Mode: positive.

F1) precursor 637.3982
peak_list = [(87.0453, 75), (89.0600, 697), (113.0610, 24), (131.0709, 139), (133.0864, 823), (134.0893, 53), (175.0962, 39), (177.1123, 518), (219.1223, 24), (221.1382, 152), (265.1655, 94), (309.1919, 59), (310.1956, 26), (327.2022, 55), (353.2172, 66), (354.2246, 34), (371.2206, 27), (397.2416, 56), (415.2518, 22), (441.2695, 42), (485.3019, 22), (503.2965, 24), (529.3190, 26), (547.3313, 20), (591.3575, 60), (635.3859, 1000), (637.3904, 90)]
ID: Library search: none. Formula: undetermined. Fragments with one fitting formula: 131.0709 C6H11O3+, 89.0600 C4H9O2+. Observed at 185 s.

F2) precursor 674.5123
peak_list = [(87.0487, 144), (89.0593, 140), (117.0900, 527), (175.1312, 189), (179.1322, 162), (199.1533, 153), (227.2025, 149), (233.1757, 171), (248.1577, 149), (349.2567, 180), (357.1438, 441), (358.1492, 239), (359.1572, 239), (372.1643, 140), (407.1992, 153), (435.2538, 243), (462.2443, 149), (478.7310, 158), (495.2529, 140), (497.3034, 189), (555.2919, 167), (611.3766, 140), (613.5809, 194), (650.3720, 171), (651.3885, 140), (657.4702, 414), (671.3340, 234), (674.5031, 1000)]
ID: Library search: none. Formula: undetermined. Fragments with one fitting formula: 89.0593 C4H9O2+. Observed at 319 s.

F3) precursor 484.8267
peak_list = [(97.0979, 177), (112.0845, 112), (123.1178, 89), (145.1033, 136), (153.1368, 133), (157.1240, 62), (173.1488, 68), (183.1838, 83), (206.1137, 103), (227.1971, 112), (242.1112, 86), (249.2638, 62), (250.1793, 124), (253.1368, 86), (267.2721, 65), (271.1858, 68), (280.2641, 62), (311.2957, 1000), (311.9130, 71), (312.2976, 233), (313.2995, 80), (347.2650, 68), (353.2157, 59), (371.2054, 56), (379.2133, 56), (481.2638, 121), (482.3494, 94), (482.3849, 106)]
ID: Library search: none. Formula: undetermined. Observed at 474 s.

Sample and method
Organism or sample type: Homo sapiens
Acquired on: maXis
Study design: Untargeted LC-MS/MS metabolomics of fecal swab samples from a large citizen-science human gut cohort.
Material: feces
Clinical group: unhealthy (not otherwise specified)
Extract: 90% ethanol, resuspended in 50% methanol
Study: AmericanGut3K dataset
Repository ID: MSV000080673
